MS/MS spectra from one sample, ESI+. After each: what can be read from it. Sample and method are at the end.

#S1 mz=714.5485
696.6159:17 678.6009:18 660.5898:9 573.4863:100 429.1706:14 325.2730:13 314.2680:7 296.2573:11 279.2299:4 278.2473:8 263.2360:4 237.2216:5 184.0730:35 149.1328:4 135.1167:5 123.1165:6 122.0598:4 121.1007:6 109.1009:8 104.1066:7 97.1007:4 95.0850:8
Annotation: Fragments with one fitting formula: 135.1167 C10H15+, 123.1165 C9H15+, 121.1007 C9H13+, 109.1009 C8H13+, 104.1066 C5H14NO+, 95.0850 C7H11+. It comes off at 18.0 min.

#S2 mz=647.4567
647.4611:30[C42H64O3P+ precursor] 619.4629:13 591.3967:68[C38H56O3P+ (loss of C4H8)] 573.3842:8 563.4005:61 535.3331:78[C34H48O3P+] 507.3376:29 479.2699:29[C30H40O3P+] 429.2910:4 401.2231:20[C24H34O3P+] 395.3303:9 385.2285:12 383.3989:20 381.3834:21 373.2285:24 366.3718:4 364.3561:4 345.1607:12[C20H26O3P+] 339.2675:100 283.2051:19 227.1423:4 100.1116:5
Annotation: Best ion formula, uncertain: C42H64O3P+. Class: Benzene and substituted derivatives. Confidence 0.59. It comes off at 18.0 min.
Ranked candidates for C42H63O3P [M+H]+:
  Irgafos 168, CC(C)(C)c1ccc(OP(Oc2ccc(C(C)(C)C)cc2C(C)(C)C)Oc2ccc(C(C)(C)C)cc2C(C)(C)C)c(C(C)(C)C)c1 0.24
  tris(3,5-ditert-butylphenyl) phosphite, CC(C)(C)c1cc(OP(Oc2cc(C(C)(C)C)cc(C(C)(C)C)c2)Oc2cc(C(C)(C)C)cc(C(C)(C)C)c2)cc(C(C)(C)C)c1 0.04
  something else 0.72

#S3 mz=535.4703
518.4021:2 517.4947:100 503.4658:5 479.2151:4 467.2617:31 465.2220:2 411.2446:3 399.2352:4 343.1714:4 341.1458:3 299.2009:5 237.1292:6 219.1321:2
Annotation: Ion formula C34H63O4+; adduct and structure open. A better scan would help confirm this. Much of the strong signal is not assigned to this ion. It comes off at 18.1 min.

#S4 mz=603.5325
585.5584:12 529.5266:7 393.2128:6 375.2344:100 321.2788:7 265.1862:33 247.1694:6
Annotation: Best ion formula, uncertain: C39H71O4+. A better scan would help confirm this. Much of the strong signal is not assigned to this ion. It comes off at 18.1 min.

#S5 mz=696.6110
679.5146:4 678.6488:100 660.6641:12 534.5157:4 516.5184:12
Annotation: Likely inorganic or metal-containing ion. Confidence 0.65. It comes off at 18.1 min.

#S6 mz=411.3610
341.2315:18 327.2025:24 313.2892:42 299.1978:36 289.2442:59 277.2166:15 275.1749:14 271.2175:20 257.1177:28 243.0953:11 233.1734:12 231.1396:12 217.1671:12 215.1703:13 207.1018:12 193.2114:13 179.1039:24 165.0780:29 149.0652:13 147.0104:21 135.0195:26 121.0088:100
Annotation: Ion formula C29H47O+; adduct and structure open. A better scan would help confirm this. Much of the strong signal is not assigned to this ion. It comes off at 18.2 min.

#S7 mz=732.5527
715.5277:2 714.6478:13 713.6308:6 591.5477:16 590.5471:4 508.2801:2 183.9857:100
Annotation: Best ion formula, uncertain: C40H79NO8P+. A better scan would help confirm this. Much of the strong signal is not assigned to this ion. It comes off at 18.2 min.

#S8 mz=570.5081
552.4980:100[C34H66NO4+ (loss of H2O)] 534.4876:37[C34H64NO3+ (loss of 2 H2O)] 516.4769:6[C34H62NO2+ (loss of 3 H2O)] 316.2842:9[C18H38NO3+] 314.2681:4 298.2737:50[C18H36NO2+] 280.2630:81[C18H34NO+] 272.2582:17[C16H34NO2+] 268.2632:4 263.2367:17[C18H31O+] 262.2526:76[C18H32N+] 250.2528:7[C17H32N+] 245.2262:13[C18H29+] 233.2261:3 219.2106:3 147.1166:3 135.1167:4 133.1009:5[C10H13+] 121.1009:5[C9H13+] 119.0852:5[C9H11+] 109.1009:4 95.0851:5[C7H11+]
Annotation: Likely formula C34H67NO5 ([M+H]+, ion C34H68NO5+). Confidence 0.97. It comes off at 18.3 min.

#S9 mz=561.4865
561.4845:88[C36H65O4+ precursor] 543.4727:9 355.2730:16 251.2367:19[C17H31O+] 237.2208:26[C16H29O+] 233.2263:8[C17H29+] 219.2104:14[C16H27+] 177.1633:10[C13H21+] 163.1478:16[C12H19+] 153.1270:11[C10H17O+] 151.1475:9[C11H19+] 149.1321:35[C11H17+] 137.1322:23[C10H17+] 135.1165:74[C10H15+] 123.1165:35[C9H15+] 121.1008:76[C9H13+] 111.1164:36[C8H15+] 109.1008:57[C8H13+] 107.0851:25[C8H11+] 97.1006:49[C7H13+] 95.0850:100[C7H11+] 93.0694:26[C7H9+]
Annotation: Best ion formula, uncertain: C36H65O4+. It comes off at 18.3 min.

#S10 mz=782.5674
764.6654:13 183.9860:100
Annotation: Best ion formula, uncertain: C44H81NO8P+. It comes off at 18.3 min.

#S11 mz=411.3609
411.3609:100[C29H47O+ precursor] 393.3488:3 299.2357:2[C21H31O+] 275.2734:2[C20H35+] 271.2050:2[C19H27O+] 175.1110:2[C12H15O+] 161.0956:3[C11H13O+] 149.1322:2[C11H17+] 147.0801:5[C10H11O+] 135.0804:3[C9H11O+] 133.1413:2 132.1379:26 125.1321:2[C9H17+] 123.1163:3[C9H15+] 121.0644:41[C8H9O+] 111.1163:6[C8H15+] 109.1007:4[C8H13+] 109.0644:4[C7H9O+] 100.1115:4 97.1007:4[C7H13+] 97.0642:5[C6H9O+] 95.0850:4[C7H11+]
Annotation: Likely formula C29H46O ([M+H]+, ion C29H47O+). Confidence 0.84. It comes off at 18.4 min.
Ranked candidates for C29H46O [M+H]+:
  CCC(CCC(C)C1CCC2C3CC=C4CC(=O)C=CC4(C)C3CCC12C)C(C)C 0.48
  5DFB5B8A-B23B-476A-A16D-E3081D5A7195, CCC(CCC(C)C1CCC2C3CCC4=CC=CC(=O)C4(C)C3CCC12C)C(C)C 0.05
  something else 0.47

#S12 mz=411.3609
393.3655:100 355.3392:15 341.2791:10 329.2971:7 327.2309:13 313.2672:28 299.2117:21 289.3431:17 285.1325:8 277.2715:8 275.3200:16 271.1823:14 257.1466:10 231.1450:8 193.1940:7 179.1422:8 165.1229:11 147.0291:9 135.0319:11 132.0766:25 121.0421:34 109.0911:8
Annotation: Ion formula C29H47O+; adduct and structure open. A better scan would help confirm this. Much of the strong signal is not assigned to this ion. It comes off at 18.4 min.

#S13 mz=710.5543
692.6793:6 548.5710:32 532.5763:16 531.1816:3 530.5641:100[C37H72N+] 518.6069:3 368.3477:7 294.3032:2 276.2927:13 272.2861:3 259.2709:10
Annotation: Best ion formula, uncertain: C41H76NO8+. Confidence 0.71. It comes off at 18.5 min.

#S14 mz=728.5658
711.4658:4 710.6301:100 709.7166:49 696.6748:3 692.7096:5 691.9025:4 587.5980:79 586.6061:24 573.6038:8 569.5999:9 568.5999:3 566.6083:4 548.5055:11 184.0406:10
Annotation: Best ion formula, uncertain: C41H78NO9+. A better scan would help confirm this. Much of the strong signal is not assigned to this ion. It comes off at 18.5 min.

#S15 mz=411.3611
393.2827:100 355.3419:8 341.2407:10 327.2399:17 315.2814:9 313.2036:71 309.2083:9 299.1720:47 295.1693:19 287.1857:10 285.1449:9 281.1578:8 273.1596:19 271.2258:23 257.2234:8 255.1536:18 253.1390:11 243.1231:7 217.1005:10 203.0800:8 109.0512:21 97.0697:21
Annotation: Ion formula C29H47O+; adduct and structure open. A better scan would help confirm this. Much of the strong signal is not assigned to this ion. It comes off at 18.6 min.

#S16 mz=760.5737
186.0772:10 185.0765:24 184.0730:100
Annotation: Tentatively the lipid PC 34:2 (C42H80NO8P, [M+H]+). What was isolated is the M+2 isotope of that ion. Confidence 0.59. It comes off at 18.6 min.

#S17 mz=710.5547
692.6607:7 548.5223:29 532.5478:16 530.5137:100[C32H68NO4+] 518.5804:3 368.3141:7[C22H42NO3+] 294.2572:2 276.2581:11 272.2402:3 259.1998:9
Annotation: Best ion formula, uncertain: C41H76NO8+. A better scan would help confirm this. Confidence 0.70. It comes off at 18.6 min.

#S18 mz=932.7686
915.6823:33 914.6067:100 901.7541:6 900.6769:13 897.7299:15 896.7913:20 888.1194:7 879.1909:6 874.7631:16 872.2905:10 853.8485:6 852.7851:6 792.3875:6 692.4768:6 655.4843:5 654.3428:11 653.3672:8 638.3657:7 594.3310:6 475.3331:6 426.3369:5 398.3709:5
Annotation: Best ion formula, uncertain: C60H102NO6+. It comes off at 18.7 min.

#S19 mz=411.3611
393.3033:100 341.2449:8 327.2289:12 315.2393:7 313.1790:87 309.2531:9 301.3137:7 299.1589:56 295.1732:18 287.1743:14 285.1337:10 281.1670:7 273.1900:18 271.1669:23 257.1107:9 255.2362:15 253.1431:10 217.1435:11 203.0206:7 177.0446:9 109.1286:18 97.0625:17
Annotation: Ion formula C29H47O+; adduct and structure open. A better scan would help confirm this. Much of the strong signal is not assigned to this ion. It comes off at 18.7 min.

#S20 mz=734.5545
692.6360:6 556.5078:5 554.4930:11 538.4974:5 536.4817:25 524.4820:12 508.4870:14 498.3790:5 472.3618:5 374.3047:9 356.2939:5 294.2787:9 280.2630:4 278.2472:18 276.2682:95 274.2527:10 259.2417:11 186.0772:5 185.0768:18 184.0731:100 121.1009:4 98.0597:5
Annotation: Precursor loses C6H12O6 to 554.4930. Fragments with one fitting formula: 98.0597 C5H8NO+. It comes off at 18.8 min.

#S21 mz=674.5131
656.4747:11[C37H69O7P+•] 630.4574:4 534.4926:4 533.4916:100[C35H65O3+] 515.5004:6[C32H67O4+] 395.2549:6[C19H40O6P+] 280.2629:19[C18H34NO+] 279.2679:7[C19H35O+] 237.2208:6[C16H29O+] 173.0205:8[C3H10O6P+] 165.0907:6[C10H13O2+] 150.0771:76 137.1324:4 136.0615:13 135.1166:4[C10H15+] 125.1323:6[C9H17+] 123.1166:8[C9H15+] 121.1009:4[C9H13+] 111.1165:21[C8H15+] 109.1008:8[C8H13+] 97.1007:37[C7H13+] 95.0851:9[C7H11+]
Annotation: Likely formula C37H72NO7P ([M+H]+, ion C37H73NO7P+). Class: Glycerophospholipids. Confidence 0.80. It comes off at 18.8 min.

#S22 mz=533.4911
533.4920:21[C35H65O3+ precursor] 515.5017:16 514.4985:7 295.2617:5[C19H35O2+] 237.2202:6[C16H29O+] 219.2101:5[C16H27+] 177.1631:2 163.1476:5[C12H19+] 151.1474:3 149.1320:6[C11H17+] 137.1321:6[C10H17+] 135.1165:11[C10H15+] 125.1320:9[C9H17+] 123.1166:13[C9H15+] 121.1008:13[C9H13+] 111.1163:48[C8H15+] 109.1007:21[C8H13+] 107.0854:4 97.1006:100[C7H13+] 95.0850:25[C7H11+] 93.0693:3
Annotation: Best ion formula, uncertain: C35H65O3+. Confidence 0.71. It comes off at 18.9 min.

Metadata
Source given for the study: soil microbial community
Acquired on: LTQ Orbitrap Velos Pro
Method: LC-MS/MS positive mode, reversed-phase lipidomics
Material: arid grassland soil
Time: 180 min after wet-up
Treatment: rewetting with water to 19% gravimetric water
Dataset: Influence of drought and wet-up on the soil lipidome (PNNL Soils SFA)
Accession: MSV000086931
